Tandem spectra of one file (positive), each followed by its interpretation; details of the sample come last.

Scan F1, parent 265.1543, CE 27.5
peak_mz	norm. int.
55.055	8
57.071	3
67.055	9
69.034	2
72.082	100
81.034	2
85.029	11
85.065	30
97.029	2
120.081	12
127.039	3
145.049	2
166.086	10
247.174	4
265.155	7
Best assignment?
Likely Valylphenylalanine, CC(C)C(N)C(=O)NC(Cc1ccccc1)C(=O)O or a close isomer (C14H20N2O3, [M+H]+). Confidence 0.73.
Assigned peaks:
  55.055 C4H7+
  67.055 C5H7+
  72.082 C4H10N+
  85.029 C4H5O2+
  85.065 C5H9O+
  120.081 C8H10N+
  166.086 C9H12NO2+ loss of C5H9NO
  265.155 C14H21N2O3+ (precursor)
Possible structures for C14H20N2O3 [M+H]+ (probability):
  Valylphenylalanine, CC(C)C(N)C(=O)NC(Cc1ccccc1)C(=O)O, p=73%
  something else, p=27%

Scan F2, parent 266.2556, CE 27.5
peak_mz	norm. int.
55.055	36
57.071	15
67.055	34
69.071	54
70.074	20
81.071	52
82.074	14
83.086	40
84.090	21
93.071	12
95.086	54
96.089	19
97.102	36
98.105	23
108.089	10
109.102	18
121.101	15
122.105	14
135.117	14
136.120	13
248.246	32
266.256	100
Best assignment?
Mass differences fit H2O to 248.246.

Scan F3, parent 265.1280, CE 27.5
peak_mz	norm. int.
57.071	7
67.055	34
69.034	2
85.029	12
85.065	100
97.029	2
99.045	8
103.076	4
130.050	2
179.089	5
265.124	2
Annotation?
C11H21O7+; most likely C11H20O7 as [M+H]+. No structure assigned. Confidence 0.72.
Assigned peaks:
  57.071 C4H9+
  67.055 C5H7+
  85.029 C4H5O2+
  85.065 C5H9O+
  99.045 C5H7O2+
  103.076 C5H11O2+

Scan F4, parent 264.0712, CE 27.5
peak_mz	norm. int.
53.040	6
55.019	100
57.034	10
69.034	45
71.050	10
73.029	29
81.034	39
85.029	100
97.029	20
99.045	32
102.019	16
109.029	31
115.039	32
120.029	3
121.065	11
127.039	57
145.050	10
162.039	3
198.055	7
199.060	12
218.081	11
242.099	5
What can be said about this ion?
Ion formula probably C9H14NO8+. Confidence 0.84.
Assigned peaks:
  53.040 C4H5+
  55.019 C3H3O+
  57.034 C3H5O+
  69.034 C4H5O+
  71.050 C4H7O+
  73.029 C3H5O2+
  81.034 C5H5O+
  85.029 C4H5O2+
  97.029 C5H5O2+
  99.045 C5H7O2+
  102.019 C3H4NO3+
  109.029 C6H5O2+
  115.039 C5H7O3+
  121.065 C8H9O+
  127.039 C6H7O3+
  145.050 C6H9O4+

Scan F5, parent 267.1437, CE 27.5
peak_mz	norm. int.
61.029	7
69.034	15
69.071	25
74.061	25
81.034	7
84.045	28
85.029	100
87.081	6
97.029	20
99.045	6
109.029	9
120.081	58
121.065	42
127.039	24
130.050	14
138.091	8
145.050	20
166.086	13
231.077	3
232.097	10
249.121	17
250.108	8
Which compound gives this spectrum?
By mass alone: 138.091 C8H12NO+, 130.050 C5H8NO3+, 120.081 C8H10N+, 99.045 C5H7O2+, 97.029 C5H5O2+, 87.081 C5H11O+, 85.029 C4H5O2+, 84.045 C4H6NO+, 81.034 C5H5O+.

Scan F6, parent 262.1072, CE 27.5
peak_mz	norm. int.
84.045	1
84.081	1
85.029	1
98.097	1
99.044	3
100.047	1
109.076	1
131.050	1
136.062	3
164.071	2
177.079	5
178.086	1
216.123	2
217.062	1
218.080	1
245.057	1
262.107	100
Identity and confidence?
By mass alone: 136.062 C5H6N5+, 109.076 C6H9N2+, 99.044 C5H7O2+, 98.097 C6H12N+, 85.029 C4H5O2+, 84.081 C5H10N+.

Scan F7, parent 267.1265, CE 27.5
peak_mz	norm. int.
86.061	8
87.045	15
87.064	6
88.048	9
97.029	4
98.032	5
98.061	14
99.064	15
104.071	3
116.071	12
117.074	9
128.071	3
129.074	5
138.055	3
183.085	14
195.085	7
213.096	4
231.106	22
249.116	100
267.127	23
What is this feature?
Mass differences fit H2O to 249.116, 2 H2O to 231.106. By mass alone: 98.061 C5H8NO+, 87.045 C4H7O2+, 86.061 C4H8NO+.

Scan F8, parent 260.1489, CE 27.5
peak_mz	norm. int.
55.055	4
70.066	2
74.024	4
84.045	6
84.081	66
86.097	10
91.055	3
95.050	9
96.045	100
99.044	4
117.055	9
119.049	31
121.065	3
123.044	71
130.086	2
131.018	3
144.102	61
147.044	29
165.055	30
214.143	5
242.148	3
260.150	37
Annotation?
Ion formula probably C12H22NO5+. Confidence 0.72.
Assigned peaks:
  55.055 C4H7+
  84.045 C4H6NO+
  84.081 C5H10N+
  86.097 C5H12N+
  95.050 C6H7O+
  96.045 C5H6NO+
  117.055 C5H9O3+
  119.049 C8H7O+
  123.044 C7H7O2+
  144.102 C7H14NO2+
  147.044 C9H7O2+
  165.055 C9H9O3+ loss of C3H13NO2
  214.143 C11H20NO3+ loss of CH2O2
  260.150 C12H22NO5+ (precursor)

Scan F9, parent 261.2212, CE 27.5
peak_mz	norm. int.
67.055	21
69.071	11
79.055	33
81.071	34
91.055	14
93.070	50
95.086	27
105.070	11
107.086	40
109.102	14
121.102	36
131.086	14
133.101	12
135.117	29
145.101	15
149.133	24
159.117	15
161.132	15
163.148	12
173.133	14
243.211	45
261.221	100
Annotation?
A weak lead: FA 18:3, C18H30O2, [M+H-H2O]+. Confidence 0.54.
Assigned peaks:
  67.055 C5H7+
  69.071 C5H9+
  79.055 C6H7+
  81.071 C6H9+
  91.055 C7H7+
  93.070 C7H9+
  95.086 C7H11+
  105.070 C8H9+
  107.086 C8H11+
  109.102 C8H13+
  121.102 C9H13+
  131.086 C10H11+
  133.101 C10H13+
  135.117 C10H15+
  145.101 C11H13+
  149.133 C11H17+
  159.117 C12H15+
  161.132 C12H17+
  163.148 C12H19+ loss of C6H10O
  173.133 C13H17+ loss of C5H12O
  243.211 C18H27+ loss of H2O
  261.221 C18H29O+ (precursor)

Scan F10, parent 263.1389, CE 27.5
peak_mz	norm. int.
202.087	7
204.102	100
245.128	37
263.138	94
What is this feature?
C14H19N2O3+; most likely C14H18N2O3 as [M+H]+. No structure assigned. Confidence 0.82.
Assigned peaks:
  202.087 C12H12NO2+ loss of C2H7NO
  204.102 C12H14NO2+ loss of C2H5NO
  245.128 C14H17N2O2+ loss of H2O
  263.138 C14H19N2O3+ (precursor)

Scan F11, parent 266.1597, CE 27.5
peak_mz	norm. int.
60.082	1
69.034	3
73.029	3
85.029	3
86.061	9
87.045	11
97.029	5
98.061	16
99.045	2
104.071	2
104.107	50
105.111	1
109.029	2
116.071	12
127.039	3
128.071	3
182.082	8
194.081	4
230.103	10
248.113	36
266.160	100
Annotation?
Tentatively C[N+](C)(C)CCOC1OC(CO)C(O)C(O)C1O or a related isomer (C11H24NO6, [M]+). Likely class: Organooxygen compounds. Confidence 0.64.
Assigned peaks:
  69.034 C4H5O+
  73.029 C3H5O2+
  85.029 C4H5O2+
  86.061 C4H8NO+
  87.045 C4H7O2+
  97.029 C5H5O2+
  98.061 C5H8NO+
  104.071 C4H10NO2+
  104.107 C5H14NO+
  109.029 C6H5O2+
  116.071 C5H10NO2+
  127.039 C6H7O3+
  128.071 C6H10NO2+
  182.082 C9H12NO3+ loss of C2H12O3
  266.160 C11H24NO6+ (precursor)
Possible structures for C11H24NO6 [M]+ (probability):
  C[N+](C)(C)CCOC1OC(CO)C(O)C(O)C1O, p=64%
  C[N+](C)(C)CCOCC1OC(O)C(O)C(O)C1O, p=4%
  something else, p=32%

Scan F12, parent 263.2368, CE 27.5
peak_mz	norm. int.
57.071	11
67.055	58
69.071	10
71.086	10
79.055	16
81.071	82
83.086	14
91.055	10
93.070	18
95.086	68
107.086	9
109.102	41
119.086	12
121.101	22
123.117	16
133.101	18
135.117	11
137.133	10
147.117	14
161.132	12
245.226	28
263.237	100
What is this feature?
Ion formula C18H31O+; adduct and structure open. Confidence 1.00.
Assigned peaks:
  57.071 C4H9+
  67.055 C5H7+
  69.071 C5H9+
  71.086 C5H11+
  79.055 C6H7+
  81.071 C6H9+
  83.086 C6H11+
  91.055 C7H7+
  93.070 C7H9+
  95.086 C7H11+
  107.086 C8H11+
  109.102 C8H13+
  119.086 C9H11+
  121.101 C9H13+
  123.117 C9H15+
  133.101 C10H13+
  135.117 C10H15+
  137.133 C10H17+
  147.117 C11H15+
  161.132 C12H17+
  245.226 C18H29+ loss of H2O
  263.237 C18H31O+ (precursor)

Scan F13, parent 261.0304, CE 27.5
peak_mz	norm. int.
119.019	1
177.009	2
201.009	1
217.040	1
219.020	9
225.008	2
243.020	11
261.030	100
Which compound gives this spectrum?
Tentative formulas, best first: C5H14N2O6PS+ 0.17. Mass differences fit H2O to 243.020, C2H2O to 219.020.

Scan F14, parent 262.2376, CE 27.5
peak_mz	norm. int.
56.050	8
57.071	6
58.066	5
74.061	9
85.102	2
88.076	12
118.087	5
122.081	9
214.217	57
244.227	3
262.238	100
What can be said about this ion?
Tentatively N,N-bis(2-hydroxyethyl)decan-1-amine oxide, CCCCCCCCCC[N+]([O-])(CCO)CCO or a related isomer (C14H31NO3, [M+H]+). Confidence 0.65.
Assigned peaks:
  56.050 C3H6N+
  74.061 C3H8NO+
  88.076 C4H10NO+
  118.087 C5H12NO2+
  122.081 C4H12NO3+
  214.217 C13H28NO+ loss of CH4O2
  244.227 C14H30NO2+ loss of H2O
  262.238 C14H32NO3+ (precursor)
Possible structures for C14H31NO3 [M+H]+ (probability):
  N,N-bis(2-hydroxyethyl)decan-1-amine oxide, CCCCCCCCCC[N+]([O-])(CCO)CCO, p=65%
  something else, p=35%

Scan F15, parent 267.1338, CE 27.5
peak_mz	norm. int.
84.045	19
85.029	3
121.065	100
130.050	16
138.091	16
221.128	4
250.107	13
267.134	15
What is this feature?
[M+H]+ of C13H18N2O4, probably gamma-glutamyltyramine, NC(CCC(=O)NCCc1ccc(O)cc1)C(=O)O. Confidence 0.72.
Assigned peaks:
  84.045 C4H6NO+
  121.065 C8H9O+ (piece *CCc1ccc(O)cc1)
  130.050 C5H8NO3+ (piece *C(=O)CCC(N)C(=O)O)
  138.091 C8H12NO+ (piece *NCCc1ccc(O)cc1)
  250.107 C13H16NO4+ loss of NH3
  267.134 C13H19N2O4+ (precursor)
Possible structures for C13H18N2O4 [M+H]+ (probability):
  gamma-glutamyltyramine, NC(CCC(=O)NCCc1ccc(O)cc1)C(=O)O, p=72%
  NC(=O)CCC(NCCc1ccc(O)cc1)C(=O)O, p=3%
  something else, p=25%

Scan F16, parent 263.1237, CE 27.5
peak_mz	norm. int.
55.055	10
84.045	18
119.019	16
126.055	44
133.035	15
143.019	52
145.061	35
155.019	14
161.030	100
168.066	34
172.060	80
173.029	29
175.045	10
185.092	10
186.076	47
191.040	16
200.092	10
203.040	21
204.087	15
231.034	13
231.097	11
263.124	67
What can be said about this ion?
Mass differences fit CH4O to 231.097, C3H9NO2 to 172.060. By mass alone: 145.061 C5H9N2O3+, 126.055 C6H8NO2+, 84.045 C4H6NO+.

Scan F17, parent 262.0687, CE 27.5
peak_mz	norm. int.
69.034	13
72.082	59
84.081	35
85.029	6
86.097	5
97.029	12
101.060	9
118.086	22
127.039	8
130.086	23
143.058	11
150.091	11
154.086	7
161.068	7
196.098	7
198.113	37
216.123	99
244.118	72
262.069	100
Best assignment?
By mass alone: 150.091 C9H12NO+, 127.039 C6H7O3+, 118.086 C5H12NO2+, 101.060 C5H9O2+, 97.029 C5H5O2+, 85.029 C4H5O2+, 84.081 C5H10N+.

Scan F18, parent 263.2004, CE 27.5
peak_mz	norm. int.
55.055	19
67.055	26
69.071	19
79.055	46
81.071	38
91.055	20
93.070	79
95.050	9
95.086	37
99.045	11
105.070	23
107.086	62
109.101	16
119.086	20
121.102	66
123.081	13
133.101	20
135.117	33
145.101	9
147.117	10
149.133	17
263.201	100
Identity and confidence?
A weak lead: FA 17:3;O, C17H28O3, [M+H-H2O]+. Confidence 0.56.
Assigned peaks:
  55.055 C4H7+
  67.055 C5H7+
  69.071 C5H9+
  79.055 C6H7+
  81.071 C6H9+
  91.055 C7H7+
  93.070 C7H9+
  95.050 C6H7O+
  95.086 C7H11+
  99.045 C5H7O2+
  105.070 C8H9+
  107.086 C8H11+
  109.101 C8H13+
  119.086 C9H11+
  121.102 C9H13+
  123.081 C8H11O+
  133.101 C10H13+
  135.117 C10H15+
  145.101 C11H13+
  147.117 C11H15+
  149.133 C11H17+
  263.201 C17H27O2+ (precursor)

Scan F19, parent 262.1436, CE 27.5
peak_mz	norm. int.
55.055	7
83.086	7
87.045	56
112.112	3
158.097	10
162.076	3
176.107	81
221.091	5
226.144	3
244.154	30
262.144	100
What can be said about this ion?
Ion formula probably C15H20NO3+. Confidence 0.67.
Assigned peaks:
  55.055 C4H7+
  83.086 C6H11+
  87.045 C4H7O2+
  158.097 C11H12N+
  176.107 C11H14NO+ loss of C4H6O2
  262.144 C15H20NO3+ (precursor)

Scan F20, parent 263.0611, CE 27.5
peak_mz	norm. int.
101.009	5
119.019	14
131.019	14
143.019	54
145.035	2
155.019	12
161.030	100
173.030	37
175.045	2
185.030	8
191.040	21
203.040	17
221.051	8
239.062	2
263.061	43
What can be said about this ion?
Mass differences fit C2H4O2 to 203.040, C5H8O4 to 131.019.

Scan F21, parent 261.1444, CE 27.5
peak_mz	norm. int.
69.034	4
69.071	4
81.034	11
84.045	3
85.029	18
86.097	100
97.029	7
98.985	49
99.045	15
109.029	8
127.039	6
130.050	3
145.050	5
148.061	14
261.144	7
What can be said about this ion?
Ion formula probably C11H21N2O5+. Confidence 0.78.
Assigned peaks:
  69.034 C4H5O+
  69.071 C5H9+
  81.034 C5H5O+
  85.029 C4H5O2+
  86.097 C5H12N+
  97.029 C5H5O2+
  99.045 C5H7O2+
  109.029 C6H5O2+
  127.039 C6H7O3+
  145.050 C6H9O4+
  148.061 C5H10NO4+
  261.144 C11H21N2O5+ (precursor)

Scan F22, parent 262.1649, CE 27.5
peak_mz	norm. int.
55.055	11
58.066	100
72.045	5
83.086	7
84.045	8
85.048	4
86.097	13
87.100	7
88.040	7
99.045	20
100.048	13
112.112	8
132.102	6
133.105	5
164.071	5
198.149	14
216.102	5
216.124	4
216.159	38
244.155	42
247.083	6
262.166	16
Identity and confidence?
C12H24NO5+; most likely C12H23NO5 as [M+H]+. No structure assigned. Confidence 0.86.
Assigned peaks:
  55.055 C4H7+
  58.066 C3H8N+
  72.045 C3H6NO+
  83.086 C6H11+
  84.045 C4H6NO+
  86.097 C5H12N+
  88.040 C3H6NO2+
  99.045 C5H7O2+
  112.112 C7H14N+
  132.102 C6H14NO2+
  164.071 C9H10NO2+ loss of C3H14O3
  198.149 C11H20NO2+ loss of CH2O2 + H2O
  216.124 C10H18NO4+ loss of C2H6O
  216.159 C11H22NO3+ loss of CH2O2
  244.155 C12H22NO4+ loss of H2O
  262.166 C12H24NO5+ (precursor)

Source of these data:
Study organism: Coptis chinensis
Instrument: Q Exactive
Data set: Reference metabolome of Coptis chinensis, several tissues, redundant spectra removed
